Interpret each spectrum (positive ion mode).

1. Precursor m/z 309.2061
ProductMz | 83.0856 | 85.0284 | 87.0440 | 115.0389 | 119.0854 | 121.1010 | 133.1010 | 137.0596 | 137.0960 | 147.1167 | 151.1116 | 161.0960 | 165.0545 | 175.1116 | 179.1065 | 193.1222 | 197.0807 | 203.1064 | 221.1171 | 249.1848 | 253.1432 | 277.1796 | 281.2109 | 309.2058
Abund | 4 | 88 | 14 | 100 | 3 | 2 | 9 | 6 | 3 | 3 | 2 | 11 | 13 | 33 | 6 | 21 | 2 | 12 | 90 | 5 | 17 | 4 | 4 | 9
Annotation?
Ion C18H29O4+, likely [M+H]+ of C18H28O4; structure open. (p = 0.84). RT = 617 s.
Peak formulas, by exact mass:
- m/z 309.2058 precursor
- m/z 281.2109 C17H29O3+ (loss of CO)
- m/z 253.1432 C14H21O4+ (loss of C4H8)
- m/z 249.1848 C16H25O2+ (loss of C2H4O2)
- m/z 221.1171 C13H17O3+ (loss of C5H12O)
- m/z 193.1222 C12H17O2+
- m/z 179.1065 C11H15O2+
- m/z 175.1116 C12H15O+
- m/z 165.0545 C9H9O3+
- m/z 161.0960 C11H13O+
- m/z 137.0596 C8H9O2+
- m/z 133.1010 C10H13+
- m/z 115.0389 C5H7O3+
- m/z 87.0440 C4H7O2+
- m/z 85.0284 C4H5O2+
- m/z 83.0856 C6H11+

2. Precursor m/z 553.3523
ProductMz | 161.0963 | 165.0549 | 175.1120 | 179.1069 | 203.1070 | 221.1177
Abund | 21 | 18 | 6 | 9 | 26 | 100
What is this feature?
Ion formula probably C34H49O6+. This scan alone may not settle the call. (p = 0.79). RT = 624 s.
Peak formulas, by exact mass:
- m/z 221.1177 C13H17O3+
- m/z 203.1070 C13H15O2+
- m/z 179.1069 C11H15O2+
- m/z 175.1120 C12H15O+
- m/z 165.0549 C9H9O3+
- m/z 161.0963 C11H13O+

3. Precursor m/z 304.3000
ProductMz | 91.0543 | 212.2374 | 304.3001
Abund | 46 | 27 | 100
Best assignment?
[M]+ of C21H38N: Benzododecinium, CCCCCCCCCCCC[N+](C)(C)Cc1ccccc1, or an isomer much like it. Likely class: Benzene and substituted derivatives. (p = 0.97). RT = 627 s.
Peak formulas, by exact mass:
- m/z 304.3001 precursor
- m/z 212.2374 C14H30N+ (loss of C7H8)
- m/z 91.0543 C7H7+
Structure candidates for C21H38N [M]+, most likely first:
- Benzododecinium, CCCCCCCCCCCC[N+](C)(C)Cc1ccccc1, p=97%
- something else, p=3%

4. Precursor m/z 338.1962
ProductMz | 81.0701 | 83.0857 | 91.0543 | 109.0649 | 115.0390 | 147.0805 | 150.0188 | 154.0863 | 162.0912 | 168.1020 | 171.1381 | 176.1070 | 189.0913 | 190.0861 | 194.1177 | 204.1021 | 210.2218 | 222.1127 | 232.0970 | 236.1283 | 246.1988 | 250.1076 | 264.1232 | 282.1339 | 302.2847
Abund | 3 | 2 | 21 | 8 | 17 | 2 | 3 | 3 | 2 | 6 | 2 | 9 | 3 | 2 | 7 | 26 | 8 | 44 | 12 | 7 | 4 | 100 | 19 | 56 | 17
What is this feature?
Ion C18H28NO5+, likely [M+H]+ of C18H27NO5; structure open. (p = 0.88). RT = 607 s.
Peak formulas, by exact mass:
- m/z 282.1339 C14H20NO5+ (loss of C4H8)
- m/z 264.1232 C14H18NO4+ (loss of C4H10O)
- m/z 250.1076 C13H16NO4+ (loss of C5H12O)
- m/z 236.1283 C13H18NO3+
- m/z 222.1127 C12H16NO3+
- m/z 204.1021 C12H14NO2+
- m/z 194.1177 C11H16NO2+
- m/z 176.1070 C11H14NO+
- m/z 168.1020 C9H14NO2+
- m/z 115.0390 C5H7O3+
- m/z 109.0649 C7H9O+
- m/z 91.0543 C7H7+

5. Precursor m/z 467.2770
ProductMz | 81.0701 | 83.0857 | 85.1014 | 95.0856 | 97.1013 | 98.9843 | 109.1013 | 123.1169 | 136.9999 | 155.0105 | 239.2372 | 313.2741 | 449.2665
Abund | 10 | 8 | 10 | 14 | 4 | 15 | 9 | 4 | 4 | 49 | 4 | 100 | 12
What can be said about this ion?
Ion formula probably C22H44O8P+. (p = 0.68). RT = 627 s.
Peak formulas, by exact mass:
- m/z 449.2665 C22H42O7P+ (loss of H2O)
- m/z 313.2741 C19H37O3+
- m/z 239.2372 C16H31O+
- m/z 155.0105 C3H8O5P+
- m/z 136.9999 C3H6O4P+
- m/z 123.1169 C9H15+
- m/z 109.1013 C8H13+
- m/z 98.9843 H4O4P+
- m/z 95.0856 C7H11+
- m/z 85.1014 C6H13+
- m/z 83.0857 C6H11+
- m/z 81.0701 C6H9+

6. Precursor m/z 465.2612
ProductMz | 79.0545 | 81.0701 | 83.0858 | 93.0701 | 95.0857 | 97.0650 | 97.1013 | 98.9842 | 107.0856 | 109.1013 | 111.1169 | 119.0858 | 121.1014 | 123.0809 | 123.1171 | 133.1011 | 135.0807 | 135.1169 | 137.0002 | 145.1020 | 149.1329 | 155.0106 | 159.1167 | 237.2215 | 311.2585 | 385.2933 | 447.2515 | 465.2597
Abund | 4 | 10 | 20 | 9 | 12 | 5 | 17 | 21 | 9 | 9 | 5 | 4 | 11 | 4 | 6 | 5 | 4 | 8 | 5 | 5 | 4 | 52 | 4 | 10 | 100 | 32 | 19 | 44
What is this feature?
A weak lead: LPG 16:1, C22H43O9P, [M+H-H2O]+. (p = 0.51). RT = 608 s.
Peak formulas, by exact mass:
- m/z 465.2597 precursor
- m/z 447.2515 C22H40O7P+ (loss of H2O)
- m/z 311.2585 C19H35O3+
- m/z 237.2215 C16H29O+
- m/z 155.0106 C3H8O5P+
- m/z 145.1020 C11H13+
- m/z 137.0002 C3H6O4P+
- m/z 135.1169 C10H15+
- m/z 133.1011 C10H13+
- m/z 123.1171 C9H15+
- m/z 123.0809 C8H11O+
- m/z 121.1014 C9H13+
- m/z 111.1169 C8H15+
- m/z 109.1013 C8H13+
- m/z 107.0856 C8H11+
- m/z 98.9842 H4O4P+
- m/z 97.1013 C7H13+
- m/z 97.0650 C6H9O+
- m/z 95.0857 C7H11+
- m/z 93.0701 C7H9+
- m/z 83.0858 C6H11+
- m/z 81.0701 C6H9+
- m/z 79.0545 C6H7+

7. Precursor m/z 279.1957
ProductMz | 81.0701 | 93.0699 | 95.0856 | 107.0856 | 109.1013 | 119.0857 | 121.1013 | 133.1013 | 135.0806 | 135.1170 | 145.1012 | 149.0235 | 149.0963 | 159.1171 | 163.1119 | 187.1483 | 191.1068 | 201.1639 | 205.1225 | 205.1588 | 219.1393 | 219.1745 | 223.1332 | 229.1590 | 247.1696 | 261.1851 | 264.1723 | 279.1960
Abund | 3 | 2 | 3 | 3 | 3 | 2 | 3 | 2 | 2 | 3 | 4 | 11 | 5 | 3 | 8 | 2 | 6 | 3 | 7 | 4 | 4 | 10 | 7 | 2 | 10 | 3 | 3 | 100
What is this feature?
Ion formula C17H27O3+; adduct and structure open. (p = 1.00). RT = 611 s.
Peak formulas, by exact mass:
- m/z 279.1960 precursor
- m/z 264.1723 C16H24O3+•
- m/z 261.1851 C17H25O2+ (loss of H2O)
- m/z 247.1696 C16H23O2+ (loss of CH4O)
- m/z 229.1590 C16H21O+ (loss of CH6O2)
- m/z 223.1332 C13H19O3+ (loss of C4H8)
- m/z 219.1745 C15H23O+ (loss of C2H4O2)
- m/z 205.1588 C14H21O+ (loss of C3H6O2)
- m/z 205.1225 C13H17O2+ (loss of C4H10O)
- m/z 201.1639 C15H21+ (loss of C2H6O3)
- m/z 191.1068 C12H15O2+ (loss of C5H12O)
- m/z 187.1483 C14H19+ (loss of C3H8O3)
- m/z 163.1119 C11H15O+
- m/z 159.1171 C12H15+
- m/z 149.0963 C10H13O+
- m/z 145.1012 C11H13+
- m/z 135.1170 C10H15+
- m/z 135.0806 C9H11O+
- m/z 133.1013 C10H13+
- m/z 121.1013 C9H13+
- m/z 119.0857 C9H11+
- m/z 109.1013 C8H13+
- m/z 107.0856 C8H11+
- m/z 95.0856 C7H11+
- m/z 93.0699 C7H9+
- m/z 81.0701 C6H9+

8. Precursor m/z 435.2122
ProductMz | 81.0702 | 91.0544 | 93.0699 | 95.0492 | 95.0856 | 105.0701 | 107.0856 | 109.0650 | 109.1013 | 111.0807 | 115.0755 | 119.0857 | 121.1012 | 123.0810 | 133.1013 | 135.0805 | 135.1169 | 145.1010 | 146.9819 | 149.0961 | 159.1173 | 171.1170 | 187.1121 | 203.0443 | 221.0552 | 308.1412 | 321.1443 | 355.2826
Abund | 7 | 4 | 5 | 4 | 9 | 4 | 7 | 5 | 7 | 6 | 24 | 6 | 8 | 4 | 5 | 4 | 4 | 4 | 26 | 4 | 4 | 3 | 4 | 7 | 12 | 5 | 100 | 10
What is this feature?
Tentative formulas, best first: C18H37NaO8P+ 0.21. Small ions: 121.1012 C9H13+, 119.0857 C9H11+, 115.0755 C6H11O2+, 111.0807 C7H11O+, 109.1013 C8H13+, 107.0856 C8H11+, 95.0856 C7H11+, 93.0699 C7H9+, 81.0702 C6H9+. RT = 612 s

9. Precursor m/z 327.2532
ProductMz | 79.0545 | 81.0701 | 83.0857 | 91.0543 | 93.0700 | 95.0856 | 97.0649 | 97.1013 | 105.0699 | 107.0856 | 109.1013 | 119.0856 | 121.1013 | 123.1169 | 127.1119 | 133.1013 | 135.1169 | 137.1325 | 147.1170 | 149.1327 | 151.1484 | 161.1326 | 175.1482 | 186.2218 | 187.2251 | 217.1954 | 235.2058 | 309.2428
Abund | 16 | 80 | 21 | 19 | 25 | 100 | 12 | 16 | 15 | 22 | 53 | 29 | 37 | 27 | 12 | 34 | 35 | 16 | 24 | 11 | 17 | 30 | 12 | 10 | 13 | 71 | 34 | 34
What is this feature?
A weak lead: MG 16:2, C19H34O4, [M+H]+. (p = 0.68). RT = 613 s.
Peak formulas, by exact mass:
- m/z 309.2428 C19H33O3+ (loss of H2O)
- m/z 235.2058 C16H27O+ (loss of C3H8O3)
- m/z 217.1954 C16H25+
- m/z 175.1482 C13H19+
- m/z 161.1326 C12H17+
- m/z 151.1484 C11H19+
- m/z 149.1327 C11H17+
- m/z 147.1170 C11H15+
- m/z 137.1325 C10H17+
- m/z 135.1169 C10H15+
- m/z 133.1013 C10H13+
- m/z 127.1119 C8H15O+
- m/z 123.1169 C9H15+
- m/z 121.1013 C9H13+
- m/z 119.0856 C9H11+
- m/z 109.1013 C8H13+
- m/z 107.0856 C8H11+
- m/z 105.0699 C8H9+
- m/z 97.1013 C7H13+
- m/z 97.0649 C6H9O+
- m/z 95.0856 C7H11+
- m/z 93.0700 C7H9+
- m/z 91.0543 C7H7+
- m/z 83.0857 C6H11+
- m/z 81.0701 C6H9+
- m/z 79.0545 C6H7+

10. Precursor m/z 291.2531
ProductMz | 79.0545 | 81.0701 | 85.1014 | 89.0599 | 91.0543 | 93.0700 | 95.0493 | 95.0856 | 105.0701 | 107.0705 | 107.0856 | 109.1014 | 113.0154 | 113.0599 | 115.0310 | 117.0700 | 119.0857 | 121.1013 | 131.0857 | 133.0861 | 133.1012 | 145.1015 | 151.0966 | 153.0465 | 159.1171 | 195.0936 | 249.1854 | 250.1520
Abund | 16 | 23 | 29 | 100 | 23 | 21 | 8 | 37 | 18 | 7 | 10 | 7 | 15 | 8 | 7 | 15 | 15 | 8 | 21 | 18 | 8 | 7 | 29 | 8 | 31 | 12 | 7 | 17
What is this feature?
Tentatively 2-[2-(2-decoxyethoxy)ethoxy]ethanol, CCCCCCCCCCOCCOCCOCCO or a related isomer (C16H34O4, [M+H]+). Likely class: Organooxygen compounds. (p = 0.50). RT = 623 s.
Peak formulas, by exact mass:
- m/z 151.0966 C6H15O4+
- m/z 133.1012 C10H13+
- m/z 121.1013 C9H13+
- m/z 119.0857 C9H11+
- m/z 113.0599 C6H9O2+
- m/z 109.1014 C8H13+
- m/z 107.0856 C8H11+
- m/z 107.0705 C4H11O3+
- m/z 105.0701 C8H9+
- m/z 95.0856 C7H11+
- m/z 95.0493 C6H7O+
- m/z 93.0700 C7H9+
- m/z 91.0543 C7H7+
- m/z 85.1014 C6H13+
- m/z 81.0701 C6H9+
- m/z 79.0545 C6H7+
Structure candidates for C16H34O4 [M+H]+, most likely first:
- 2-[2-(2-decoxyethoxy)ethoxy]ethanol, CCCCCCCCCCOCCOCCOCCO, p=19%
- something else, p=81%

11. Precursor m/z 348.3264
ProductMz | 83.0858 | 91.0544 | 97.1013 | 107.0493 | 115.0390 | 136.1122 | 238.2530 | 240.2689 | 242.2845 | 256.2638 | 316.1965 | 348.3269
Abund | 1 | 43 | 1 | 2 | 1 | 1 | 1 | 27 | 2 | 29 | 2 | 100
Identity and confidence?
Ion C23H42NO+, likely [M]+ of C23H42NO; structure open. Likely class: Benzene and substituted derivatives. (p = 0.88). RT = 630 s.
Peak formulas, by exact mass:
- m/z 348.3269 precursor
- m/z 256.2638 C16H34NO+ (loss of C7H8)
- m/z 240.2689 C16H34N+
- m/z 107.0493 C7H7O+
- m/z 91.0544 C7H7+
Structure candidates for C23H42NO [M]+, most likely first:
- CCCCCCCCCCCCC(O)C[N+](C)(C)Cc1ccccc1 (in silico), p=16%
- something else, p=84%

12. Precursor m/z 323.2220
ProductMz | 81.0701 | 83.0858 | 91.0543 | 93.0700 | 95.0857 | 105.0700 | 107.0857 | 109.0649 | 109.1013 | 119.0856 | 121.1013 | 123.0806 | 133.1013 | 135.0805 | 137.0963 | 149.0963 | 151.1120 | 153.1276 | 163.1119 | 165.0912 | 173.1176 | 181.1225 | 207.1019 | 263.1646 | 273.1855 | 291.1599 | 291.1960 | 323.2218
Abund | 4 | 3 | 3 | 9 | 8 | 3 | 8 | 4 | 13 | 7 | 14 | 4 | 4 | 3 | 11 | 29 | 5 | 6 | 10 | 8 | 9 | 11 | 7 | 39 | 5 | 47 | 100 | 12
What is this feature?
A weak lead: FA 18:4;O2 methyl ester, C19H30O4, [M+H]+. (p = 0.55). RT = 611 s.
Peak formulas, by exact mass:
- m/z 323.2218 precursor
- m/z 291.1960 C18H27O3+ (loss of CH4O)
- m/z 273.1855 C18H25O2+ (loss of CH6O2)
- m/z 263.1646 C16H23O3+ (loss of C3H8O)
- m/z 207.1019 C12H15O3+
- m/z 181.1225 C11H17O2+
- m/z 173.1176 C9H17O3+
- m/z 165.0912 C10H13O2+
- m/z 163.1119 C11H15O+
- m/z 153.1276 C10H17O+
- m/z 151.1120 C10H15O+
- m/z 149.0963 C10H13O+
- m/z 137.0963 C9H13O+
- m/z 121.1013 C9H13+
- m/z 119.0856 C9H11+
- m/z 109.1013 C8H13+
- m/z 109.0649 C7H9O+
- m/z 107.0857 C8H11+
- m/z 95.0857 C7H11+
- m/z 93.0700 C7H9+
- m/z 81.0701 C6H9+

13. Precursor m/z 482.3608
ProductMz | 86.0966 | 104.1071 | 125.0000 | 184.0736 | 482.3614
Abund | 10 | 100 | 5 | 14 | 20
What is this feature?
Probably LPC O-16:0, C24H52NO6P, as [M+H]+. (p = 0.84). RT = 625 s.
Peak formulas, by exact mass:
- m/z 482.3614 precursor
- m/z 184.0736 C5H15NO4P+
- m/z 125.0000 C2H6O4P+
- m/z 104.1071 C5H14NO+
- m/z 86.0966 C5H12N+

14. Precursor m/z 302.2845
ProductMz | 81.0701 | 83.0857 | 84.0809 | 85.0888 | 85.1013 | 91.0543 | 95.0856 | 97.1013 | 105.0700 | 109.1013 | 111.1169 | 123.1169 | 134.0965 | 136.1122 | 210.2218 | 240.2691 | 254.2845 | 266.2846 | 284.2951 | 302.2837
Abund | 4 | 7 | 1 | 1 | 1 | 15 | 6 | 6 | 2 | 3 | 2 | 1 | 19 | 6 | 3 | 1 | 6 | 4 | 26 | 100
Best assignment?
Ion C21H36N+, likely [M]+ of C21H36N; structure open. (p = 0.88). RT = 612 s.
Peak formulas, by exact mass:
- m/z 302.2837 precursor
- m/z 210.2218 C14H28N+ (loss of C7H8)
- m/z 136.1122 C9H14N+
- m/z 134.0965 C9H12N+
- m/z 123.1169 C9H15+
- m/z 111.1169 C8H15+
- m/z 109.1013 C8H13+
- m/z 105.0700 C8H9+
- m/z 97.1013 C7H13+
- m/z 95.0856 C7H11+
- m/z 91.0543 C7H7+
- m/z 84.0809 C5H10N+
- m/z 83.0857 C6H11+
- m/z 81.0701 C6H9+
Structure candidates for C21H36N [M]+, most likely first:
- CCCCCCCCCC=CC[N+](C)(C)Cc1ccccc1 (in silico), p=21%
- something else, p=79%

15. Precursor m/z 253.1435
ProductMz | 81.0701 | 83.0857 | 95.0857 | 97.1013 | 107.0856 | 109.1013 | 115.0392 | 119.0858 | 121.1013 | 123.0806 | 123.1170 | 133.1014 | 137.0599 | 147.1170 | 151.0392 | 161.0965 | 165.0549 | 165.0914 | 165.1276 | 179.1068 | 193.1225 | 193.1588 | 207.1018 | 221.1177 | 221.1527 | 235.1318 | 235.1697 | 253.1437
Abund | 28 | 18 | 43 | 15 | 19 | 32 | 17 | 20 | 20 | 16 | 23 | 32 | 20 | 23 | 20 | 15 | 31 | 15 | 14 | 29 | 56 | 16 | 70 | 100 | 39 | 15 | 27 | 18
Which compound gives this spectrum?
Ion C14H21O4+, likely [M+H]+ of C14H20O4; structure open. (p = 0.77). RT = 619 s.
Peak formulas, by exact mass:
- m/z 253.1437 precursor
- m/z 221.1177 C13H17O3+ (loss of CH4O)
- m/z 207.1018 C12H15O3+ (loss of C2H6O)
- m/z 193.1225 C12H17O2+ (loss of C2H4O2)
- m/z 179.1068 C11H15O2+ (loss of C3H6O2)
- m/z 165.1276 C11H17O+ (loss of C3H4O3)
- m/z 165.0914 C10H13O2+ (loss of C4H8O2)
- m/z 165.0549 C9H9O3+ (loss of C5H12O)
- m/z 161.0965 C11H13O+ (loss of C3H8O3)
- m/z 151.0392 C8H7O3+
- m/z 147.1170 C11H15+
- m/z 137.0599 C8H9O2+
- m/z 133.1014 C10H13+
- m/z 123.1170 C9H15+
- m/z 123.0806 C8H11O+
- m/z 121.1013 C9H13+
- m/z 119.0858 C9H11+
- m/z 115.0392 C5H7O3+
- m/z 109.1013 C8H13+
- m/z 107.0856 C8H11+
- m/z 97.1013 C7H13+
- m/z 95.0857 C7H11+
- m/z 83.0857 C6H11+
- m/z 81.0701 C6H9+

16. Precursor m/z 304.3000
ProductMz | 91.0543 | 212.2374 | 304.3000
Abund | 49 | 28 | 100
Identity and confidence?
[M]+ of C21H38N: Benzododecinium, CCCCCCCCCCCC[N+](C)(C)Cc1ccccc1, or an isomer much like it. Likely class: Benzene and substituted derivatives. (p = 0.97). RT = 621 s.
Peak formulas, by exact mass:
- m/z 304.3000 precursor
- m/z 212.2374 C14H30N+ (loss of C7H8)
- m/z 91.0543 C7H7+
Structure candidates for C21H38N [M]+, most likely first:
- Benzododecinium, CCCCCCCCCCCC[N+](C)(C)Cc1ccccc1, p=97%
- something else, p=3%

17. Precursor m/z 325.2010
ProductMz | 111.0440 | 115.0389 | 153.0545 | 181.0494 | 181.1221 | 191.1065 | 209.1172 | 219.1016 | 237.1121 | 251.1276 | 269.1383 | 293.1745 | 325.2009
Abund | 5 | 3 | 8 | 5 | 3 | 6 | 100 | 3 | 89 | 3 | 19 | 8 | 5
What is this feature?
Ion C18H29O5+, likely [M+H]+ of C18H28O5; structure open. (p = 0.84). RT = 605 s.
Peak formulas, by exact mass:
- m/z 325.2009 precursor
- m/z 293.1745 C17H25O4+ (loss of CH4O)
- m/z 269.1383 C14H21O5+ (loss of C4H8)
- m/z 237.1121 C13H17O4+ (loss of C5H12O)
- m/z 209.1172 C12H17O3+
- m/z 191.1065 C12H15O2+
- m/z 181.0494 C9H9O4+
- m/z 153.0545 C8H9O3+
- m/z 111.0440 C6H7O2+

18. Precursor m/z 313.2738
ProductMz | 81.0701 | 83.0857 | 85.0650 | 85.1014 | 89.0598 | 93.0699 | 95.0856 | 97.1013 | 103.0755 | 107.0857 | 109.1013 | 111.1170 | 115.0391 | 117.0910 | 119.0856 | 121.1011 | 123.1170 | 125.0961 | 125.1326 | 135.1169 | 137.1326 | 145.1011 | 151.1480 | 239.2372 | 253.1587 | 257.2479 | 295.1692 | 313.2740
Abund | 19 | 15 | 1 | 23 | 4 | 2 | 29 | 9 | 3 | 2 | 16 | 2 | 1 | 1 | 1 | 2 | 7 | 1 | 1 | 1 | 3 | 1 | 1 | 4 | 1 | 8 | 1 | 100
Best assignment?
Probably MG 16:0, C19H38O4, as [M+H-H2O]+. (p = 0.71). RT = 617 s.
Peak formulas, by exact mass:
- m/z 313.2740 precursor
- m/z 257.2479 C16H33O2+ (loss of C3H4O)
- m/z 239.2372 C16H31O+ (loss of C3H6O2)
- m/z 151.1480 C11H19+
- m/z 145.1011 C11H13+
- m/z 137.1326 C10H17+
- m/z 135.1169 C10H15+
- m/z 125.1326 C9H17+
- m/z 125.0961 C8H13O+
- m/z 123.1170 C9H15+
- m/z 121.1011 C9H13+
- m/z 119.0856 C9H11+
- m/z 115.0391 C5H7O3+
- m/z 111.1170 C8H15+
- m/z 109.1013 C8H13+
- m/z 107.0857 C8H11+
- m/z 103.0755 C5H11O2+
- m/z 97.1013 C7H13+
- m/z 95.0856 C7H11+
- m/z 93.0699 C7H9+
- m/z 85.1014 C6H13+
- m/z 85.0650 C5H9O+
- m/z 83.0857 C6H11+
- m/z 81.0701 C6H9+

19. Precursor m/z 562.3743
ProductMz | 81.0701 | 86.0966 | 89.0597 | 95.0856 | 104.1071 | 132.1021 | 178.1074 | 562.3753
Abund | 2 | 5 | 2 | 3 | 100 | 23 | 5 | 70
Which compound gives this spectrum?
Tentatively LDGCC 22:6, CCC=CCC=CCC=CCC=CCC=CCC=CCCC(=O)OCC(O)COC(OCC[N+](C)(C)C)C(=O)[O-] or a related isomer (C32H51NO7, [M+H]+). (p = 0.65). RT = 613 s.
Peak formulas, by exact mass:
- m/z 562.3753 precursor
- m/z 178.1074 C7H16NO4+
- m/z 132.1021 C6H14NO2+
- m/z 104.1071 C5H14NO+
- m/z 86.0966 C5H12N+
Structure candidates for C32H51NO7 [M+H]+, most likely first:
- LDGCC 22:6, CCC=CCC=CCC=CCC=CCC=CCC=CCCC(=O)OCC(O)COC(OCC[N+](C)(C)C)C(=O)[O-], p=65%
- CCC=CCC=CCC=CCC=CCC=CCC=CCCC(=O)OC(CO)COC(OCC[N+](C)(C)C)C(=O)[O-] (in silico), p=3%
- something else, p=32%

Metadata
Source given for the study: environmental samples
Instrument: Q Exactive
Material: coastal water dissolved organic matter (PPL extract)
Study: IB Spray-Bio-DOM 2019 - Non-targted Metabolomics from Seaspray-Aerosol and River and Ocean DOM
